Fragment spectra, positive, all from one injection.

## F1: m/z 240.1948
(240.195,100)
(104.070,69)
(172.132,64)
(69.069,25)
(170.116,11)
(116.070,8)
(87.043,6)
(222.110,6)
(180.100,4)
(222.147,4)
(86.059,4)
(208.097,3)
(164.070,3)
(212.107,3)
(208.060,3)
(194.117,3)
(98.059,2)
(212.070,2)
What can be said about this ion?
Likely formula C14H25NO2 ([M+H]+, ion C14H26NO2+). Retention time: 4.2 min.
Candidates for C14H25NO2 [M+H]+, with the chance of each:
  11% CC(C)=CCN(CC=C(C)C)CCCC(=O)O (in silico)
  89% something else
Peaks:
  240.195: C14H26NO2+ (precursor)
  172.132: C9H18NO2+ (loss of C5H8)
  170.116: C9H16NO2+ (loss of C5H10)
  116.070: C5H10NO2+
  104.070: C4H10NO2+
  87.043: C4H7O2+
  86.059: C4H8NO+
  69.069: C5H9+

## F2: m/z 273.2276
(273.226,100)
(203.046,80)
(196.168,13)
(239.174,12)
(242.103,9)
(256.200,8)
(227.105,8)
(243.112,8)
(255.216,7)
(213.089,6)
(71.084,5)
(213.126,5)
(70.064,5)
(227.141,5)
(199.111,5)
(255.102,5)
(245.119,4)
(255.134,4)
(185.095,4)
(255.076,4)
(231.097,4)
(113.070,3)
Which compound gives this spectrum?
Composition C13H29N4O2+; not identified further. A better scan would help confirm this. Retention time: 4.2 min.

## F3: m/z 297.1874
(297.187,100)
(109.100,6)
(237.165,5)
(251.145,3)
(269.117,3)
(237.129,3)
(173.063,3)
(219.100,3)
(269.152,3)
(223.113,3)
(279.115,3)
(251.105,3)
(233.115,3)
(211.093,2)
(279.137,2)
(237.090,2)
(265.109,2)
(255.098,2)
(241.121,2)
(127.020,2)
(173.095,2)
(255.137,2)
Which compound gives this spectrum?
Ranked ion formulas (unconfirmed): C17H29O2S+ (35% of fragment height). Losses from the precursor: C2H6O to 251.145, C2H4O2 to 237.165. Fragments with one fitting formula: 109.100 C8H13+. Retention time: 4.5 min.

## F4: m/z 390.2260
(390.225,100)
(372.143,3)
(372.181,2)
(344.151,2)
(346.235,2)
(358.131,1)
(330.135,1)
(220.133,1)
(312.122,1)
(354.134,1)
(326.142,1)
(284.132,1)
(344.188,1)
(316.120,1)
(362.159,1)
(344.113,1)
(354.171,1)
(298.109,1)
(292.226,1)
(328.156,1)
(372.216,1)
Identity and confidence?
Losses from the precursor: H2O to 372.216, CO2 to 346.235. Retention time: 4.5 min.

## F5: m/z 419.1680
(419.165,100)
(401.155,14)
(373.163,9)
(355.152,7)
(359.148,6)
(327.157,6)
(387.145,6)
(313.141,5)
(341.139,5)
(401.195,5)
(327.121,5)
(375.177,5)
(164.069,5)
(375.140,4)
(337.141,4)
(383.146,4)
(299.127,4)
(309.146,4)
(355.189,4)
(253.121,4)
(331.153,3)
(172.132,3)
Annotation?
Composition C22H27O8+; not identified further. A better scan would help confirm this. Retention time: 5.1 min.
Peaks:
  419.165: C22H27O8+ (precursor)
  383.146: C22H23O6+ (loss of 2 H2O)
  375.177: C21H27O6+ (loss of CO2)
  373.163: C21H25O6+ (loss of CH2O2)
  359.148: C20H23O6+ (loss of C2H4O2)
  355.152: C21H23O5+ (loss of CH2O2 + H2O)
  337.141: C21H21O4+ (loss of CH6O4)
  327.157: C20H23O4+ (loss of C2H4O4)
  327.121: C19H19O5+ (loss of C3H8O3)
  313.141: C19H21O4+
  309.146: C20H21O3+
  299.127: C18H19O4+
  253.121: C17H17O2+

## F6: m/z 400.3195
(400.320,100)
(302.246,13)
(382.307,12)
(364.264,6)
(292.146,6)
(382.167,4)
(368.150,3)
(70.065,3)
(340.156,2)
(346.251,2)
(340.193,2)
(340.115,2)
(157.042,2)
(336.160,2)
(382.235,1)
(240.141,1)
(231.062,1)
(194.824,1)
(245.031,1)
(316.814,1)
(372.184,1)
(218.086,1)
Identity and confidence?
Best ion formula, uncertain: C26H42NO2+. Retention time: 6.4 min.

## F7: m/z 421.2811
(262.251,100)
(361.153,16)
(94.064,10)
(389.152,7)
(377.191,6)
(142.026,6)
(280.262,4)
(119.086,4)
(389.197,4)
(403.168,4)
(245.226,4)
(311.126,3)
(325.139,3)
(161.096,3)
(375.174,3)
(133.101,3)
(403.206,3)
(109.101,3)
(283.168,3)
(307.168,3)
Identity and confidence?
Likely formula C20H41N2O5P ([M+H]+, ion C20H42N2O5P+). A better scan would help confirm this. Retention time: 7.4 min.
Candidates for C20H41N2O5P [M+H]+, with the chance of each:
  14% CCCCCCCCCC=CCCC=CC(O)C(N)COP(=O)(O)OCCN (in silico)
  86% something else
Peaks:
  280.262: C18H34NO+
  262.251: C18H32N+
  142.026: C2H9NO4P+
  119.086: C9H11+
  94.064: C6H8N+

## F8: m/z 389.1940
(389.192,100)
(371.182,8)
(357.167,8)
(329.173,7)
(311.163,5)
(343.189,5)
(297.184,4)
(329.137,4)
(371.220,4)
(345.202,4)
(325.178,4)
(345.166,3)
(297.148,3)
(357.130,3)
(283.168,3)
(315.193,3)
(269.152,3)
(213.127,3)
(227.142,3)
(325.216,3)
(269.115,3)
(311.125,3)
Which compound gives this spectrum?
Composition C22H29O6+; not identified further. Retention time: 7.4 min.
Peaks:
  389.192: C22H29O6+ (precursor)
  357.167: C21H25O5+ (loss of CH4O)
  329.173: C20H25O4+ (loss of C2H4O2)
  329.137: C19H21O5+ (loss of C3H8O)
  325.178: C21H25O3+ (loss of CH2O2 + H2O)
  315.193: C20H27O3+ (loss of C2H2O3)
  311.163: C20H23O3+ (loss of C2H6O3)
  311.125: C19H19O4+ (loss of C3H10O2)
  297.184: C20H25O2+ (loss of C2H4O4)
  283.168: C19H23O2+
  269.152: C18H21O2+
  269.115: C17H17O3+
  227.142: C16H19O+
  213.127: C15H17O+

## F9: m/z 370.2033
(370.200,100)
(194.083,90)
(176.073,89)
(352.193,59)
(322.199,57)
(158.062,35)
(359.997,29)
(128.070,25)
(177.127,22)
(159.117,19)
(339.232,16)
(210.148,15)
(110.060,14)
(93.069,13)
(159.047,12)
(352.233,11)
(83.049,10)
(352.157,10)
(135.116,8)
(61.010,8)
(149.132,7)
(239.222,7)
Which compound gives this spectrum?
Losses from the precursor: CH4S to 322.199. Fragments with one fitting formula: 149.132 C11H17+, 135.116 C10H15+, 128.070 C6H10NO2+, 93.069 C7H9+, 83.049 C5H7O+. Retention time: 7.9 min.

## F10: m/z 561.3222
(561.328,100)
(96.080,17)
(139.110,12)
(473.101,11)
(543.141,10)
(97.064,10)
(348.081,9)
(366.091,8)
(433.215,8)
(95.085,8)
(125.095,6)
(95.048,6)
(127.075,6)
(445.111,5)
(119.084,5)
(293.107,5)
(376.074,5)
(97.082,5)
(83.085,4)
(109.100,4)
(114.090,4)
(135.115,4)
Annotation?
Fragments with one fitting formula: 139.110 C9H15O+, 127.075 C7H11O2+, 109.100 C8H13+, 97.064 C6H9O+, 96.080 C6H10N+, 95.085 C7H11+, 95.048 C6H7O+, 83.085 C6H11+. Retention time: 8.2 min.

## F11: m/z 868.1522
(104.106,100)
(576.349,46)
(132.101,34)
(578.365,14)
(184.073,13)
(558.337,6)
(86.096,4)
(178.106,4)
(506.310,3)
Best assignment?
Fragments with one fitting formula: 132.101 C6H14NO2+, 104.106 C5H14NO+. Retention time: 8.7 min.

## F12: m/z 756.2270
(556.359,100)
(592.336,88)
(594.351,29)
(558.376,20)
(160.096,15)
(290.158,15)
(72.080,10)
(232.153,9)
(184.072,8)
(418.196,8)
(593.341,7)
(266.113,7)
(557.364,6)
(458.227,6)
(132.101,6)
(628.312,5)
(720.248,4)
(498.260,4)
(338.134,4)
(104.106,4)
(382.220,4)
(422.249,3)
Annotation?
Fragments with one fitting formula: 160.096 C7H14NO3+, 132.101 C6H14NO2+, 72.080 C4H10N+. Retention time: 9.5 min.

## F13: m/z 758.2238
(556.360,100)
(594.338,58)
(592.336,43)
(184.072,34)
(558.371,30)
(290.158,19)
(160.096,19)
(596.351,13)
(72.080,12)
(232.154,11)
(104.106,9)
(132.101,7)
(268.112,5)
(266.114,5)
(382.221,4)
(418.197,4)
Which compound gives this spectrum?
Fragments with one fitting formula: 160.096 C7H14NO3+, 132.101 C6H14NO2+, 104.106 C5H14NO+, 72.080 C4H10N+. Retention time: 9.6 min.

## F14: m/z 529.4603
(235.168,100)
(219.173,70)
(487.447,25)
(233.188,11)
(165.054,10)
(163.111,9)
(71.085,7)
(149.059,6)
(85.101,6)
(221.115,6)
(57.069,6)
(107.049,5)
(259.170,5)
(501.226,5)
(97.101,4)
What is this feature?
Best ion formula, uncertain: C35H61O3+. Retention time: 10.9 min.
Candidates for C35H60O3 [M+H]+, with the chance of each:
  12% CCCCCCCCCCCCCCCCCCOC(=O)C=Cc1cc(C(C)(C)C)c(O)c(C(C)(C)C)c1
  88% something else
Peaks:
  487.447: C33H59O2+ (loss of C2H2O)
  235.168: C15H23O2+
  233.188: C16H25O+
  221.115: C13H17O3+
  219.173: C15H23O+
  165.054: C9H9O3+
  163.111: C11H15O+
  149.059: C9H9O2+
  107.049: C7H7O+
  97.101: C7H13+
  85.101: C6H13+
  71.085: C5H11+
  57.069: C4H9+

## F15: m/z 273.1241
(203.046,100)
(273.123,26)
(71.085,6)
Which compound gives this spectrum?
Best ion formula, uncertain: C15H22KO2+. Another ion of the same compound would help confirm this. Retention time: 14.5 min.
Peaks:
  273.123: C15H22KO2+ (precursor)
  203.046: C10H12KO2+ (loss of C5H10)
  71.085: C5H11+

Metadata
Source given for the study: environmental samples
Mass spectrometer: LTQ Orbitrap Elite
Material: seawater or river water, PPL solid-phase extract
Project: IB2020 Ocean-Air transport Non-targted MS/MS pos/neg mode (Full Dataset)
